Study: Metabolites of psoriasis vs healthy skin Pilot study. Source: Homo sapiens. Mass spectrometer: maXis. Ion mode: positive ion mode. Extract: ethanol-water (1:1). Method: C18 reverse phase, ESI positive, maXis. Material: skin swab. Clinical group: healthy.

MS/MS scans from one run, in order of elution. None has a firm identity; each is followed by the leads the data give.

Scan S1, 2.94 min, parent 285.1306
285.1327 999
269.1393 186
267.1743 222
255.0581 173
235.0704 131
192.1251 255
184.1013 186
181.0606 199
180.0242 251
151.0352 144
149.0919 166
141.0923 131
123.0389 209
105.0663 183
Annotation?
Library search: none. No confident formula. Neutral losses: C6H12O6 to 105.0663. Fragments with one fitting formula: 149.0919 C5H13N2O3+, 105.0663 C3H9N2O2+.

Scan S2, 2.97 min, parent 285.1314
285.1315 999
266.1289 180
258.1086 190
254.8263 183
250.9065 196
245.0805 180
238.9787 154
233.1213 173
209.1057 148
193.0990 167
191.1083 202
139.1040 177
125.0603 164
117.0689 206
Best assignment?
Best ion formula, uncertain: C12H22NaO6+. This ion alone may not settle the call. Much of the strong signal is not assigned to this ion.

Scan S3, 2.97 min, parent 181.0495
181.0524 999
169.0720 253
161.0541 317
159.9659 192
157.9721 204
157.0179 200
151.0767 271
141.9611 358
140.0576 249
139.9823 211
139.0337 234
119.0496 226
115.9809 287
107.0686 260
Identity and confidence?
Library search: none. No confident formula.

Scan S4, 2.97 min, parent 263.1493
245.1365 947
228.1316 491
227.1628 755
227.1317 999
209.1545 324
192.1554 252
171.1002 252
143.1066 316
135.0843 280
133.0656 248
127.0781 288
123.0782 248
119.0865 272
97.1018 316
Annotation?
Best ion formula, uncertain: C12H23O6+. Much of the strong signal is not assigned to this ion.

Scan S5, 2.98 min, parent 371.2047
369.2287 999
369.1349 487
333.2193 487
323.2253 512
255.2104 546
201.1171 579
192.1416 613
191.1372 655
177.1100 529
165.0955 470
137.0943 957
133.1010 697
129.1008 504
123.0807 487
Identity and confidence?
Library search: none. No confident formula. Fragments with one fitting formula: 133.1010 C10H13+, 123.0807 C8H11O+.

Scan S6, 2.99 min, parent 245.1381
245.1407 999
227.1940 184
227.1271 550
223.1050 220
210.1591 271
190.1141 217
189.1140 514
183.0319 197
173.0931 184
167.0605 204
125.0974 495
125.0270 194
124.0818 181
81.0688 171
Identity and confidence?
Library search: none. No confident formula. Neutral losses: H2O to 227.1271.

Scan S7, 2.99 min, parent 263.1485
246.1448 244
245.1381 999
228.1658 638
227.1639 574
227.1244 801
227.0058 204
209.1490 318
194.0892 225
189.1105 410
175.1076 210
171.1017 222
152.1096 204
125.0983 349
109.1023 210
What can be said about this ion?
The ion is C12H23O6+. A better scan would help confirm this. Much of the strong signal is not assigned to this ion.

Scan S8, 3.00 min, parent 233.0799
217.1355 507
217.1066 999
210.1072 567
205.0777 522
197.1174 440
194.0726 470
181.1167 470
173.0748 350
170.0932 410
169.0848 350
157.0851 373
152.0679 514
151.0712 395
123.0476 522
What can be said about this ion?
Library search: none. No confident formula.

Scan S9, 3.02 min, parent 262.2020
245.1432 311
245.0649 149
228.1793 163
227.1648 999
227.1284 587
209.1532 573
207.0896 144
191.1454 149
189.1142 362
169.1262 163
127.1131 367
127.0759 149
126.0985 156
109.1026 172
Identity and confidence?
Best ion formula, uncertain: C13H28NO4+. Much of the strong signal is not assigned to this ion.

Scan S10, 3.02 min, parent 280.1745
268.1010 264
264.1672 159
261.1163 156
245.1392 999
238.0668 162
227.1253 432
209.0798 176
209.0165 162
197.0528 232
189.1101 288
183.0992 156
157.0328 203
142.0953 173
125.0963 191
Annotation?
The ion is C12H26NO6+. A better scan would help confirm this. Much of the strong signal is not assigned to this ion.

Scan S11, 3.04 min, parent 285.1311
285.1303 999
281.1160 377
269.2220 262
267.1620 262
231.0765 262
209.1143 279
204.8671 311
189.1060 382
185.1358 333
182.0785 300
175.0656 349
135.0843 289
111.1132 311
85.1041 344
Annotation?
The ion is C12H22NaO6+. This ion alone may not settle the call. Much of the strong signal is not assigned to this ion.

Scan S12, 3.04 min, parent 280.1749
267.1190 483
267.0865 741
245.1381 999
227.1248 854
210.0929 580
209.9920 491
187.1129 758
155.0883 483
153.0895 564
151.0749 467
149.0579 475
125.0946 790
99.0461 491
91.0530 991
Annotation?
The ion is C12H26NO6+. A better scan would help confirm this. Much of the strong signal is not assigned to this ion.

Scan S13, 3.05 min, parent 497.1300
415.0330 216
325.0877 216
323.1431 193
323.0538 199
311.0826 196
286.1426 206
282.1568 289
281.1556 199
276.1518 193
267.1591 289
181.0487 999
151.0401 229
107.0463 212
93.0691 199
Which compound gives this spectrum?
Best ion formula, uncertain: C22H25O13+. A better scan would help confirm this.

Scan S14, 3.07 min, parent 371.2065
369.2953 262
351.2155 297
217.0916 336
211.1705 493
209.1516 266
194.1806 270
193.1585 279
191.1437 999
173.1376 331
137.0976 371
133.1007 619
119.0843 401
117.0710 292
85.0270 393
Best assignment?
The ion is C19H31O7+. Much of the strong signal is not assigned to this ion.

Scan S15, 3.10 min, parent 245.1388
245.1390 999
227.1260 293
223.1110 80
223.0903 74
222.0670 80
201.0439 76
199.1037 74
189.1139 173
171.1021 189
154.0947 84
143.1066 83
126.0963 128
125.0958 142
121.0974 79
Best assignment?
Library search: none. No confident formula. Fragments with one fitting formula: 171.1021 C9H15O3+, 143.1066 C8H15O2+, 125.0958 C8H13O+, 121.0974 C4H13N2O2+.

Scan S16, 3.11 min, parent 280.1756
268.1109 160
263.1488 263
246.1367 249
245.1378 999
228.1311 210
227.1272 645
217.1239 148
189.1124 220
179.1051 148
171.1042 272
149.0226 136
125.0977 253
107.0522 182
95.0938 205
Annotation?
The ion is C12H26NO6+. Much of the strong signal is not assigned to this ion.

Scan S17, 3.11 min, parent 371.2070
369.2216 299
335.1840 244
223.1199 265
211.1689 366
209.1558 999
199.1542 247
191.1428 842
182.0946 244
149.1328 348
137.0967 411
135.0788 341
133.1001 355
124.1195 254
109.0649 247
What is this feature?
The ion is C19H31O7+. Much of the strong signal is not assigned to this ion.

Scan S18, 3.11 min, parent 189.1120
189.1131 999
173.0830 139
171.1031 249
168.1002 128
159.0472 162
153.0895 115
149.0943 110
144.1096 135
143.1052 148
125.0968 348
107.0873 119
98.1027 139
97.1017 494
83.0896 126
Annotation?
Likely formula C9H16O4 ([M+H]+, ion C9H17O4+).

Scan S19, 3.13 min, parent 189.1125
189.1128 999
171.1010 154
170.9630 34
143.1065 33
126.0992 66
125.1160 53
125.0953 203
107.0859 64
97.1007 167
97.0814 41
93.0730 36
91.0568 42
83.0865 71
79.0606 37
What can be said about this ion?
Likely formula C9H16O4 ([M+H]+, ion C9H17O4+). A better scan would help confirm this.
Peak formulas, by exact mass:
  83.0865: C6H11+
  97.1007: C7H13+
  107.0859: C8H11+
  125.0953: C8H13O+
  143.1065: C8H15O2+
  171.1010: C9H15O3+
  189.1128: C9H17O4+ precursor
Structure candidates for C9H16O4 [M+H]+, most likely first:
  36% Azelaic acid, O=C(O)CCCCCCCC(=O)O
  64% something else

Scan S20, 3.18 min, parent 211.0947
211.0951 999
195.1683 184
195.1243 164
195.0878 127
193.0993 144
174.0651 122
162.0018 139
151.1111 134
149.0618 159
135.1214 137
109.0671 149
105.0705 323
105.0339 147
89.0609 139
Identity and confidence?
The ion is C9H16NaO4+. This ion alone may not settle the call.

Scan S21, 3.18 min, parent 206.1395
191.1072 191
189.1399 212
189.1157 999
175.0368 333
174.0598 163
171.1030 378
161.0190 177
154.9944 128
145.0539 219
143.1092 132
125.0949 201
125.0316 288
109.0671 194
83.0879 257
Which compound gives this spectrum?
The ion is C9H20NO4+. A better scan would help confirm this. Much of the strong signal is not assigned to this ion.

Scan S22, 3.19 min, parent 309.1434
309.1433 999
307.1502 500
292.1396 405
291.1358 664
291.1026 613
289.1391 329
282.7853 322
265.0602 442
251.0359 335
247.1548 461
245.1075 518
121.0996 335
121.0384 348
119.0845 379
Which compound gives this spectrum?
Best ion formula, uncertain: C15H21N2O5+. A better scan would help confirm this. Much of the strong signal is not assigned to this ion.

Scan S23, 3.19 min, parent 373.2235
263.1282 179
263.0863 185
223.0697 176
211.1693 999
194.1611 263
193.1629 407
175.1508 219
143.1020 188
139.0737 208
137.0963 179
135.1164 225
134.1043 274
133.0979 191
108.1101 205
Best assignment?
The ion is C19H33O7+. A better scan would help confirm this. Much of the strong signal is not assigned to this ion.

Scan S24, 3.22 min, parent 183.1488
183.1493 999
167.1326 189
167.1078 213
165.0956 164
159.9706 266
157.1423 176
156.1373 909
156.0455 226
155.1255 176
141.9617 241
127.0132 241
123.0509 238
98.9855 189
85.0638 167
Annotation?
The ion is C10H19N2O+. A better scan would help confirm this. Much of the strong signal is not assigned to this ion.

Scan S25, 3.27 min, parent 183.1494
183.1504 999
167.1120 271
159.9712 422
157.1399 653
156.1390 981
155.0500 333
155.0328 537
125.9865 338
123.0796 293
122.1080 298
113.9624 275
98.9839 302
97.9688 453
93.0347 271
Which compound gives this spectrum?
Best ion formula, uncertain: C10H19N2O+. Much of the strong signal is not assigned to this ion.

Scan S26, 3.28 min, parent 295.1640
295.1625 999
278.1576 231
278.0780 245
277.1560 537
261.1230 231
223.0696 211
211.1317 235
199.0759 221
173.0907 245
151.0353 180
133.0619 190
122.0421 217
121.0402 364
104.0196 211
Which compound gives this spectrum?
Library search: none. No confident formula.

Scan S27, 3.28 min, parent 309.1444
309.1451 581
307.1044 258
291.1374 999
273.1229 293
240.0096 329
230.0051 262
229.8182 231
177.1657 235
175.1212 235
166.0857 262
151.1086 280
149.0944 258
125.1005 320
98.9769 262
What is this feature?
Best ion formula, uncertain: C15H21N2O5+. A better scan would help confirm this. Much of the strong signal is not assigned to this ion.

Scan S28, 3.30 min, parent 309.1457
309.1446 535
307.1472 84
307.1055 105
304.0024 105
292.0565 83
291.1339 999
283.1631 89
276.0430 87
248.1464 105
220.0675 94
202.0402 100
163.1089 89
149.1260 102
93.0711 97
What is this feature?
Best ion formula, uncertain: C15H21N2O5+. A better scan would help confirm this.
Peak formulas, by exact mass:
  291.1339: C15H19N2O4+
  309.1446: C15H21N2O5+ precursor

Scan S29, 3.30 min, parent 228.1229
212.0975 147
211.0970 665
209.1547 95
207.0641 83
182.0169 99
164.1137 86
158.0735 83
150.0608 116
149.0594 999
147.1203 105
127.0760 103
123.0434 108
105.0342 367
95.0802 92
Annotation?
[M+NH4]+ of C11H14O4, probably 2-(2-Hydroxyethoxy)ethyl benzoate, O=C(OCCOCCO)c1ccccc1. A better scan would help confirm this.
Peak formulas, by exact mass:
  105.0342: C7H5O+ benzoyl
  123.0434: C7H7O2+ (*OC(=O)c1ccccc1)
  127.0760: C7H11O2+
  149.0594: C9H9O2+ (*CCOC(=O)c1ccccc1)
  211.0970: C11H15O4+
Structure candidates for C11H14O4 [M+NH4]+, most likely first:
  71% 2-(2-Hydroxyethoxy)ethyl benzoate, O=C(OCCOCCO)c1ccccc1
  29% something else
